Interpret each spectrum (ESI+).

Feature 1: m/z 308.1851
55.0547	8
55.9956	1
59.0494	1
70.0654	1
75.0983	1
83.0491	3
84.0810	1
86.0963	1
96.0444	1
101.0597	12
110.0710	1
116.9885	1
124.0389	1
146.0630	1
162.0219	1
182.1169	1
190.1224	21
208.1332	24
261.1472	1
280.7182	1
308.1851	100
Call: Ion formula probably C17H26NO4+. Estimated probability 0.77. Retention time: 155 s.
Peak assignments: 55.0547 C4H7+; 59.0494 C3H7O+; 83.0491 C5H7O+; 86.0963 C5H12N+; 101.0597 C5H9O2+; 190.1224 C12H16NO+ (loss of C5H10O3); 208.1332 C12H18NO2+ (loss of C5H8O2); 308.1851 precursor

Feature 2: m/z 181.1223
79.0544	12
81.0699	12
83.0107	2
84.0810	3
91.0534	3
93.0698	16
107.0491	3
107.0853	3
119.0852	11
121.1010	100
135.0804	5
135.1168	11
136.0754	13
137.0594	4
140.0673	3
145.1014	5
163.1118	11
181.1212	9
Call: C11H17O2+; most likely C11H16O2 as [M+H]+. No structure assigned. Estimated probability 0.88. Retention time: 162 s.
Peak assignments: 79.0544 C6H7+ (loss of C5H10O2); 81.0699 C6H9+ (loss of C5H8O2); 93.0698 C7H9+ (loss of C4H8O2); 119.0852 C9H11+ (loss of C2H6O2); 121.1010 C9H13+ (loss of C2H4O2); 135.0804 C9H11O+ (loss of C2H6O); 135.1168 C10H15+ (loss of CH2O2); 145.1014 C11H13+ (loss of 2 H2O); 163.1118 C11H15O+ (loss of H2O); 181.1212 precursor

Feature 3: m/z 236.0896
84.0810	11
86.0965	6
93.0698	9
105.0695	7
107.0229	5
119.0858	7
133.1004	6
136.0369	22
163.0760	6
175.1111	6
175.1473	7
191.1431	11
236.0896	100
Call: Small ions: 133.1004 C10H13+, 105.0695 C8H9+, 93.0698 C7H9+, 86.0965 C5H12N+, 84.0810 C5H10N+. Often a marker: 86.0965 (leucine or isoleucine immonium), 84.0810 (lysine or pipecolate immonium); isomers are possible. Retention time: 160 s.

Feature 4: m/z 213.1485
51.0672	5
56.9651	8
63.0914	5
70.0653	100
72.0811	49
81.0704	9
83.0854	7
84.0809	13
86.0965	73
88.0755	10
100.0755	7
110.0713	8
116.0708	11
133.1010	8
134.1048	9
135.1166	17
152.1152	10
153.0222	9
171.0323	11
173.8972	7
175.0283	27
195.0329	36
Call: Small ions: 135.1166 C10H15+, 83.0854 C6H11+, 81.0704 C6H9+. Retention time: 162 s.

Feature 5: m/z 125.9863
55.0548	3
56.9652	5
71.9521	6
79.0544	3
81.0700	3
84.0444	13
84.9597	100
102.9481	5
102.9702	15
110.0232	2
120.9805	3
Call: Reads as calcium adduct ion (CaC3H4NO2+). Estimated probability 0.65. Retention time: 153 s.

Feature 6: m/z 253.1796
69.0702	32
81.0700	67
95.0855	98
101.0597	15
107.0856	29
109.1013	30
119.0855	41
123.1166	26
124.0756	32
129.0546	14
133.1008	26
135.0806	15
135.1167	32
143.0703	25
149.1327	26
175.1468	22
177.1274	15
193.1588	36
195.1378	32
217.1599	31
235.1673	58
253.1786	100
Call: C15H25O3+; most likely C15H24O3 as [M+H]+. No structure assigned. Estimated probability 0.73. Retention time: 156 s.
Peak assignments: 69.0702 C5H9+ (loss of C10H16O3); 81.0700 C6H9+ (loss of C9H16O3); 95.0855 C7H11+ (loss of C8H14O3); 101.0597 C5H9O2+ (loss of C10H16O); 107.0856 C8H11+ (loss of C7H14O3); 109.1013 C8H13+ (loss of C7H12O3); 119.0855 C9H11+ (loss of C6H14O3); 123.1166 C9H15+ (loss of C6H10O3); 129.0546 C6H9O3+ (loss of C9H16); 133.1008 C10H13+ (loss of C5H12O3); 135.0806 C9H11O+ (loss of C6H14O2); 135.1167 C10H15+ (loss of C5H10O3); 143.0703 C7H11O3+ (loss of C8H14); 149.1327 C11H17+ (loss of C4H8O3); 177.1274 C12H17O+ (loss of C3H8O2); 193.1588 C13H21O+ (loss of C2H4O2); 195.1378 C12H19O2+ (loss of C3H6O); 253.1786 precursor

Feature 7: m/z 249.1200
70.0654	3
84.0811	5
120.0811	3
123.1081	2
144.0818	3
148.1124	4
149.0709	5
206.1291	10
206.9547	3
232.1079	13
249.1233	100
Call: Small ions: 148.1124 C10H14N+, 120.0811 C8H10N+, 84.0811 C5H10N+, 70.0654 C4H8N+. Often a marker: 120.0811 (phenylalanine immonium), 84.0811 (lysine or pipecolate immonium), 70.0654 (proline immonium); isomers are possible. Retention time: 153 s.

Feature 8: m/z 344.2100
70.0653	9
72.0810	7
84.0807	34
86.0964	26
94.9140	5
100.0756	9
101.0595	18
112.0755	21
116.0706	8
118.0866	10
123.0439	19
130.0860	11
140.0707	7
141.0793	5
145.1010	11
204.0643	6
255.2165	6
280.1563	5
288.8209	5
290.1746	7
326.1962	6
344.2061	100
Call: Small ions: 145.1010 C11H13+, 140.0707 C7H10NO2+, 130.0860 C6H12NO2+, 123.0439 C7H7O2+, 118.0866 C5H12NO2+, 116.0706 C5H10NO2+, 112.0755 C6H10NO+, 101.0595 C5H9O2+, 100.0756 C5H10NO+, 86.0964 C5H12N+, 84.0807 C5H10N+, 72.0810 C4H10N+, 70.0653 C4H8N+. Often a marker: 86.0964 (leucine or isoleucine immonium), 84.0807 (lysine or pipecolate immonium), 70.0653 (proline immonium); isomers are possible. Retention time: 148 s.

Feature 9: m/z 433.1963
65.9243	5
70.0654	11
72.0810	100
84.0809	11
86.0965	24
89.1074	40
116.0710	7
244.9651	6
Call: Candidate ion formulas, none certain: C22H29N2O7+ (score 0.73, explains 86%). If right, neutral C22H28N2O7, [M+H]+. Assuming C22H29N2O7+: peaks explained: 116.0710 C5H10NO2+, 89.1074 C4H13N2+, 86.0965 C5H12N+, 84.0809 C5H10N+, 72.0810 C4H10N+, 70.0654 C4H8N+. Retention time: 152 s.

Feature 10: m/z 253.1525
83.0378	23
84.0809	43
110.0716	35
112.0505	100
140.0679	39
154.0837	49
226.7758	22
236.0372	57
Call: Composition C11H22N2NaO3+; not identified further. This ion alone may not settle the call. Retention time: 160 s.

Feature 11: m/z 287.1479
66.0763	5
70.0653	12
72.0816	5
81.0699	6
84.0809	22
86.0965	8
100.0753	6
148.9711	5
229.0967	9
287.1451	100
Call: Small ions: 100.0753 C5H10NO+, 86.0965 C5H12N+, 84.0809 C5H10N+, 81.0699 C6H9+, 70.0653 C4H8N+. Often a marker: 86.0965 (leucine or isoleucine immonium), 84.0809 (lysine or pipecolate immonium), 70.0653 (proline immonium); isomers are possible. Retention time: 150 s.

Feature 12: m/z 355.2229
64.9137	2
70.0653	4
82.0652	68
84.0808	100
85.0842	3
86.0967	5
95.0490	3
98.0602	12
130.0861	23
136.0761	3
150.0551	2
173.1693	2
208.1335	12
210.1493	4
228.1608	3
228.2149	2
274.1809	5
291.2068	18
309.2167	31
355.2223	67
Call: Ion formula probably C18H31N2O5+. A better scan would help confirm this. Estimated probability 0.73. Retention time: 156 s.
Peak assignments: 82.0652 C5H8N+; 84.0808 C5H10N+; 86.0967 C5H12N+; 98.0602 C5H8NO+; 130.0861 C6H12NO2+; 208.1335 C12H18NO2+ (loss of C6H13NO3); 210.1493 C12H20NO2+ (loss of C6H11NO3); 274.1809 C17H24NO2+ (loss of CH7NO3); 291.2068 C17H27N2O2+ (loss of CH2O2 + H2O); 309.2167 C17H29N2O3+ (loss of CH2O2); 355.2223 precursor

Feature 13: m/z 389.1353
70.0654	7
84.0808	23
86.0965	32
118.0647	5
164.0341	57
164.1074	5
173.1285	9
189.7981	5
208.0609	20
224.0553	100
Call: Small ions: 173.1285 C8H17N2O2+, 164.1074 C10H14NO+, 86.0965 C5H12N+, 84.0808 C5H10N+, 70.0654 C4H8N+. Often a marker: 86.0965 (leucine or isoleucine immonium), 84.0808 (lysine or pipecolate immonium); isomers are possible. Retention time: 155 s.

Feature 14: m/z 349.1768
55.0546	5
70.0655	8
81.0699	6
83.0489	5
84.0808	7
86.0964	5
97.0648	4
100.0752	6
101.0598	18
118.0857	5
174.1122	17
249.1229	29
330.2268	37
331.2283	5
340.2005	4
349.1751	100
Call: Small ions: 174.1122 C8H16NO3+, 118.0857 C5H12NO2+, 101.0598 C5H9O2+, 100.0752 C5H10NO+, 97.0648 C6H9O+, 86.0964 C5H12N+, 84.0808 C5H10N+, 83.0489 C5H7O+, 81.0699 C6H9+, 70.0655 C4H8N+, 55.0546 C4H7+. Often a marker: 84.0808 (lysine or pipecolate immonium), 70.0655 (proline immonium); isomers are possible. Retention time: 161 s.

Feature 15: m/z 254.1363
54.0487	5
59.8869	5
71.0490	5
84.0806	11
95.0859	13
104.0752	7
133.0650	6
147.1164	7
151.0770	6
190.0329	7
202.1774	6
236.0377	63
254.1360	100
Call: Composition C11H21NNaO4+; not identified further. This ion alone may not settle the call. Retention time: 157 s.

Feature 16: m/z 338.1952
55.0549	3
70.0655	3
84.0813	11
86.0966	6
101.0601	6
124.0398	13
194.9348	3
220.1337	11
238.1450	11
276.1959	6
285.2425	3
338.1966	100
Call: Ion formula probably C18H28NO5+. A better scan would help confirm this. Estimated probability 0.69. Retention time: 150 s.
Peak assignments: 55.0549 C4H7+; 70.0655 C4H8N+; 84.0813 C5H10N+; 86.0966 C5H12N+; 101.0601 C5H9O2+; 124.0398 C6H6NO2+; 220.1337 C13H18NO2+ (loss of C5H10O3); 276.1959 C17H26NO2+ (loss of CH2O3); 338.1966 precursor
Ranked candidates for C18H27NO5 [M+H]+: Neosarranicine, CC=C(C)C(=O)OC1CCN2CCC(COC(=O)C(=CC)CO)C12, p=14%; 3,6-tigloyloxy-7-hydroxytropane, CC=C(C)C(=O)OC1CC2C(O)C(OC(=O)C(C)=CC)C(C1)N2C, p=6%; not listed, p=80%

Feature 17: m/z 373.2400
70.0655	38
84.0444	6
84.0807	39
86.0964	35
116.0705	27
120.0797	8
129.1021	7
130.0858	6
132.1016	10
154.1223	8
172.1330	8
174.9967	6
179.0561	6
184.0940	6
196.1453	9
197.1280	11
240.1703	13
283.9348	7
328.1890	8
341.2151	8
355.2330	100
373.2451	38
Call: Small ions: 172.1330 C9H18NO2+, 154.1223 C9H16NO+, 132.1016 C6H14NO2+, 130.0858 C6H12NO2+, 129.1021 C6H13N2O+, 116.0705 C5H10NO2+, 86.0964 C5H12N+, 84.0807 C5H10N+, 84.0444 C4H6NO+, 70.0655 C4H8N+. Often a marker: 86.0964 (leucine or isoleucine immonium), 84.0807 (lysine or pipecolate immonium), 70.0655 (proline immonium); isomers are possible. Retention time: 154 s.

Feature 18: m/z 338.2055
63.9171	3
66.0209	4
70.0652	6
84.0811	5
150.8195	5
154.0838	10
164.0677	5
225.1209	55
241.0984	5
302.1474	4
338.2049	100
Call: C15H29N3NaO4+; most likely C15H29N3O4 as [M+Na]+. No structure assigned. Estimated probability 0.83. Retention time: 159 s.
Peak assignments: 70.0652 C4H8N+; 84.0811 C5H10N+; 154.0838 C6H13NNaO2+ (loss of C9H16N2O2); 164.0677 C7H11NNaO2+ (loss of C8H18N2O2); 225.1209 C9H18N2NaO3+ (loss of C6H11NO); 338.2049 precursor

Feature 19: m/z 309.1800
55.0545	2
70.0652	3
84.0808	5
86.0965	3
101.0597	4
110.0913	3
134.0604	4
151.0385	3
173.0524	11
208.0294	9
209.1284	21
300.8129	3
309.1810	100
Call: Ion formula probably C16H25N2O4+. A better scan would help confirm this. Estimated probability 0.73. Retention time: 151 s.
Peak assignments: 55.0545 C4H7+; 70.0652 C4H8N+; 84.0808 C5H10N+; 86.0965 C5H12N+; 101.0597 C5H9O2+; 134.0604 C8H8NO+ (loss of C8H17NO3); 151.0385 C8H7O3+ (loss of C8H18N2O); 209.1284 C11H17N2O2+ (loss of C5H8O2); 309.1810 precursor

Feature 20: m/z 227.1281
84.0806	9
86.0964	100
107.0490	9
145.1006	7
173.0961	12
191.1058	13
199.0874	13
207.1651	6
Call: Mass differences fit 3 H2O to 173.0961. Small ions: 107.0490 C7H7O+, 86.0964 C5H12N+, 84.0806 C5H10N+. Often a marker: 86.0964 (leucine or isoleucine immonium); isomers are possible. Retention time: 153 s.

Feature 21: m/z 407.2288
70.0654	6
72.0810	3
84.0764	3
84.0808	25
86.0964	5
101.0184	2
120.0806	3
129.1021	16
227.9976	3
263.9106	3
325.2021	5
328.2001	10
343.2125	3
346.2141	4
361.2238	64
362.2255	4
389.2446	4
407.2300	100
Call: Ion formula probably C20H31N4O5+. This spectrum alone may not be enough to confirm it. Estimated probability 0.58. Retention time: 151 s.
Peak assignments: 70.0654 C4H8N+; 72.0810 C4H10N+; 84.0808 C5H10N+; 86.0964 C5H12N+; 120.0806 C8H10N+; 129.1021 C6H13N2O+; 325.2021 C19H25N4O+ (loss of CH6O4); 328.2001 C16H28N2O5+•; 343.2125 C19H27N4O2+ (loss of CH2O2 + H2O); 361.2238 C19H29N4O3+ (loss of CH2O2); 407.2300 precursor
Ranked candidates for C20H30N4O5 [M+H]+: Ile-Gln-Phe, CCC(C)C(N)C(=O)NC(CCC(N)=O)C(=O)NC(Cc1ccccc1)C(=O)O, p=19%; Leu-Gln-Phe, CC(C)CC(N)C(=O)NC(CCC(N)=O)C(=O)NC(Cc1ccccc1)C(=O)O, p=6%; not listed, p=75%

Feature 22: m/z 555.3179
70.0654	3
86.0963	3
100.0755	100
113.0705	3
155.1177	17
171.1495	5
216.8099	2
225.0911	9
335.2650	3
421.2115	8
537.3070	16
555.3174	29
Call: Ion formula probably C30H43N4O6+. A better scan would help confirm this. Estimated probability 0.67. Retention time: 148 s.
Peak assignments: 100.0755 C5H10NO+; 155.1177 C8H15N2O+; 171.1495 C9H19N2O+; 225.0911 C15H13O2+; 421.2115 C25H29N2O4+ (loss of C5H14N2O2); 537.3070 C30H41N4O5+ (loss of H2O); 555.3174 precursor

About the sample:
Species: Mus musculus
MS platform: Q Exactive
Latitude and longitude as deposited: 42.06 N, 87.67 W
Time: post stress
Extract: methanol-water (1:1)
Treatment: BBS (control)
Sleep: sleep deprivation
Strain: C57BL/6N
Method: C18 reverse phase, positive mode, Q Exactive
Material: stool
Dataset: ONR Primary - Stool
